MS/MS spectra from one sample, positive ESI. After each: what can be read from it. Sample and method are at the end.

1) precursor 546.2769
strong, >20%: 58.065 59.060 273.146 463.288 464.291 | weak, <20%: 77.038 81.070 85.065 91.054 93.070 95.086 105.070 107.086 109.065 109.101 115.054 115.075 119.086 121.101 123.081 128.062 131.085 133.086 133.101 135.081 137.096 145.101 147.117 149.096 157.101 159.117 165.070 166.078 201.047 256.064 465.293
Low-mass fragments fit 159.117 C12H15+, 157.101 C12H13+, 149.096 C10H13O+, 147.117 C11H15+, 145.101 C11H13+, 137.096 C9H13O+, 135.081 C9H11O+, 131.085 C10H11+, 123.081 C8H11O+, 121.101 C9H13+, 119.086 C9H11+, 115.075 C6H11O2+, 115.054 C9H7+, 109.101 C8H13+, 109.065 C7H9O+, 107.086 C8H11+, 105.070 C8H9+, 95.086 C7H11+, 93.070 C7H9+, 91.054 C7H7+, 85.065 C5H9O+, 81.070 C6H9+, 77.038 C6H5+, 59.060 C2H7N2+, 58.065 C3H8N+. No formula scored well. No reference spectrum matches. RT = 11.0 min

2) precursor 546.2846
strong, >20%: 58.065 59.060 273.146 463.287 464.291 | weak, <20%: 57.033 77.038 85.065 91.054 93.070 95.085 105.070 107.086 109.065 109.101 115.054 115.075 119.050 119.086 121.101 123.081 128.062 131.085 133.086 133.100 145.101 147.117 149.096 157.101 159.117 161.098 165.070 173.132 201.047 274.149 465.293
Low-mass fragments fit 159.117 C12H15+, 157.101 C12H13+, 149.096 C10H13O+, 147.117 C11H15+, 145.101 C11H13+, 131.085 C10H11+, 123.081 C8H11O+, 121.101 C9H13+, 119.086 C9H11+, 115.075 C6H11O2+, 115.054 C9H7+, 109.101 C8H13+, 109.065 C7H9O+, 107.086 C8H11+, 105.070 C8H9+, 95.085 C7H11+, 93.070 C7H9+, 91.054 C7H7+, 85.065 C5H9O+, 77.038 C6H5+, 59.060 C2H7N2+, 58.065 C3H8N+, 57.033 C3H5O+. No formula scored well. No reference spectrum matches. RT = 11.0 min

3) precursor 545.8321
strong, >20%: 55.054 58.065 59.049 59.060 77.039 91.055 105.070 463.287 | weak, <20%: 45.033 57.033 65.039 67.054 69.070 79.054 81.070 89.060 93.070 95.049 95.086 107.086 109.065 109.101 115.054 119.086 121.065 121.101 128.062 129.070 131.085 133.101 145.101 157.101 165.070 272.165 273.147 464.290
Low-mass fragments fit 145.101 C11H13+, 131.085 C10H11+, 129.070 C10H9+, 121.101 C9H13+, 119.086 C9H11+, 115.054 C9H7+, 109.101 C8H13+, 109.065 C7H9O+, 107.086 C8H11+, 105.070 C8H9+, 95.086 C7H11+, 95.049 C6H7O+, 93.070 C7H9+, 91.055 C7H7+, 89.060 C4H9O2+, 81.070 C6H9+, 79.054 C6H7+, 77.039 C6H5+, 69.070 C5H9+, 67.054 C5H7+, 65.039 C5H5+, 59.060 C2H7N2+, 59.049 C3H7O+, 58.065 C3H8N+, 57.033 C3H5O+, 55.054 C4H7+, 45.033 C2H5O+. Often a marker: 91.055 (benzyl or tropylium); isomers are possible. No formula scored well. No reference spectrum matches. RT = 11.0 min

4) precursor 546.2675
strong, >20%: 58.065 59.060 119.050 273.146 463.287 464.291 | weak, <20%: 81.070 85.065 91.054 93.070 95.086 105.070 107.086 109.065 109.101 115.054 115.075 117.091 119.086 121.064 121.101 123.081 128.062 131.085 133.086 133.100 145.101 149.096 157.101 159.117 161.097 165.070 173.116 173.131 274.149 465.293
Low-mass fragments fit 159.117 C12H15+, 157.101 C12H13+, 149.096 C10H13O+, 145.101 C11H13+, 131.085 C10H11+, 123.081 C8H11O+, 121.101 C9H13+, 119.086 C9H11+, 117.091 C6H13O2+, 115.075 C6H11O2+, 115.054 C9H7+, 109.101 C8H13+, 109.065 C7H9O+, 107.086 C8H11+, 105.070 C8H9+, 95.086 C7H11+, 93.070 C7H9+, 91.054 C7H7+, 85.065 C5H9O+, 81.070 C6H9+, 59.060 C2H7N2+, 58.065 C3H8N+. Often a marker: 91.054 (benzyl or tropylium); isomers are possible. No formula scored well. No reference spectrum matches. RT = 11.0 min

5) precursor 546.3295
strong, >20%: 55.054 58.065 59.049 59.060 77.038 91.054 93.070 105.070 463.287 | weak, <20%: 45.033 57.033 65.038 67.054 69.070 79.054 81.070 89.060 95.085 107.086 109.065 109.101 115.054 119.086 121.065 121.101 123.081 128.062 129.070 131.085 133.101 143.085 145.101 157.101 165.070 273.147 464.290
Low-mass fragments fit 157.101 C12H13+, 145.101 C11H13+, 131.085 C10H11+, 129.070 C10H9+, 123.081 C8H11O+, 121.101 C9H13+, 119.086 C9H11+, 115.054 C9H7+, 109.101 C8H13+, 109.065 C7H9O+, 107.086 C8H11+, 105.070 C8H9+, 95.085 C7H11+, 93.070 C7H9+, 91.054 C7H7+, 89.060 C4H9O2+, 81.070 C6H9+, 79.054 C6H7+, 77.038 C6H5+, 69.070 C5H9+, 67.054 C5H7+, 65.038 C5H5+, 59.060 C2H7N2+, 59.049 C3H7O+, 58.065 C3H8N+, 57.033 C3H5O+, 55.054 C4H7+. Often a marker: 91.054 (benzyl or tropylium), 89.060 (polyethylene glycol unit); isomers are possible. No formula scored well. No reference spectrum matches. RT = 11.0 min

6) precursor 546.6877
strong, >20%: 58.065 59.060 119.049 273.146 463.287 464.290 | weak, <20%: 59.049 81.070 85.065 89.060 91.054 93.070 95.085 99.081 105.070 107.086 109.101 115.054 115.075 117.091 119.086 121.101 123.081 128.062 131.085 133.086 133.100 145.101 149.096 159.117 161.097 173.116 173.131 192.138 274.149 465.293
Low-mass fragments fit 159.117 C12H15+, 149.096 C10H13O+, 145.101 C11H13+, 131.085 C10H11+, 123.081 C8H11O+, 121.101 C9H13+, 119.086 C9H11+, 117.091 C6H13O2+, 115.075 C6H11O2+, 115.054 C9H7+, 109.101 C8H13+, 107.086 C8H11+, 105.070 C8H9+, 99.081 C6H11O+, 95.085 C7H11+, 93.070 C7H9+, 91.054 C7H7+, 89.060 C4H9O2+, 85.065 C5H9O+, 81.070 C6H9+, 59.060 C2H7N2+, 59.049 C3H7O+, 58.065 C3H8N+. Often a marker: 91.054 (benzyl or tropylium); isomers are possible. No formula scored well. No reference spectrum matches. RT = 11.0 min

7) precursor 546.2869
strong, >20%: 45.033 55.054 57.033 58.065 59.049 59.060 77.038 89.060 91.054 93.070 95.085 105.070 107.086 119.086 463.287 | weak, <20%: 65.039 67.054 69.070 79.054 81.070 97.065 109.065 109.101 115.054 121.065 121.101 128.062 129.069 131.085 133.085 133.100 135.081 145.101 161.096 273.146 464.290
Low-mass fragments fit 145.101 C11H13+, 135.081 C9H11O+, 131.085 C10H11+, 121.101 C9H13+, 119.086 C9H11+, 115.054 C9H7+, 109.101 C8H13+, 109.065 C7H9O+, 107.086 C8H11+, 105.070 C8H9+, 97.065 C6H9O+, 95.085 C7H11+, 93.070 C7H9+, 91.054 C7H7+, 89.060 C4H9O2+, 81.070 C6H9+, 79.054 C6H7+, 77.038 C6H5+, 69.070 C5H9+, 67.054 C5H7+, 65.039 C5H5+, 59.060 C2H7N2+, 59.049 C3H7O+, 58.065 C3H8N+, 57.033 C3H5O+, 55.054 C4H7+, 45.033 C2H5O+. Often a marker: 91.054 (benzyl or tropylium), 89.060 (polyethylene glycol unit); isomers are possible. No formula scored well. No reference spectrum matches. RT = 11.0 min

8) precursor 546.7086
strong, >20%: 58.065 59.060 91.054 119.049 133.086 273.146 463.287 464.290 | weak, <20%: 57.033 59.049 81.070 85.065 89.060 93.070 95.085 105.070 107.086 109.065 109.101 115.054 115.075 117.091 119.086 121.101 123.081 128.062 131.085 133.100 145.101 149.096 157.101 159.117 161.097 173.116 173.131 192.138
Low-mass fragments fit 159.117 C12H15+, 157.101 C12H13+, 149.096 C10H13O+, 145.101 C11H13+, 123.081 C8H11O+, 121.101 C9H13+, 119.086 C9H11+, 117.091 C6H13O2+, 115.075 C6H11O2+, 115.054 C9H7+, 109.101 C8H13+, 109.065 C7H9O+, 107.086 C8H11+, 105.070 C8H9+, 95.085 C7H11+, 93.070 C7H9+, 91.054 C7H7+, 89.060 C4H9O2+, 85.065 C5H9O+, 81.070 C6H9+, 59.060 C2H7N2+, 59.049 C3H7O+, 58.065 C3H8N+, 57.033 C3H5O+. Often a marker: 91.054 (benzyl or tropylium); isomers are possible. No formula scored well. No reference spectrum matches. RT = 11.0 min

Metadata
Species named by the depositors: Water
Material: river water passive sampler extract
Method: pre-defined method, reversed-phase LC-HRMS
